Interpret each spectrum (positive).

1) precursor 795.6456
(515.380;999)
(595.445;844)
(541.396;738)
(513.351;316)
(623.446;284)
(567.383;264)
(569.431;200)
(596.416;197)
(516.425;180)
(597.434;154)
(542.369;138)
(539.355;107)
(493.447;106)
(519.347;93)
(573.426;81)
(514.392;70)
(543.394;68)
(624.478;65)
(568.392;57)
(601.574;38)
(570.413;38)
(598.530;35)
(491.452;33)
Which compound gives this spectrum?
Tentative composition C49H88NaO6+. A better scan would help confirm this. It comes off at 1567 s.

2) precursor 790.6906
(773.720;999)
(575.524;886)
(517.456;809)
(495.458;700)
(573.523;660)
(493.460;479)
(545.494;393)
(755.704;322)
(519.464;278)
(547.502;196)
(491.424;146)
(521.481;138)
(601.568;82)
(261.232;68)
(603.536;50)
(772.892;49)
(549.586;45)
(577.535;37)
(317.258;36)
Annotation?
Tentative composition C49H92NO6+. It comes off at 1574 s.

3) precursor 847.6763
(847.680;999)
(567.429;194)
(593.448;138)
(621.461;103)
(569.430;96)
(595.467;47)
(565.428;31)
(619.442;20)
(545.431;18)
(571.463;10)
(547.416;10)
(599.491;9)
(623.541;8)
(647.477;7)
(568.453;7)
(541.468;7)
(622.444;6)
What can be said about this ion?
Composition C53H92NaO6+; not identified further. A better scan would help confirm this. It comes off at 1575 s.

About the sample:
Species: Homo sapiens
Acquired on: LTQ Velos ETD
Method: LC-MS/MS lipidomics, positive mode
Material: blood plasma
Clinical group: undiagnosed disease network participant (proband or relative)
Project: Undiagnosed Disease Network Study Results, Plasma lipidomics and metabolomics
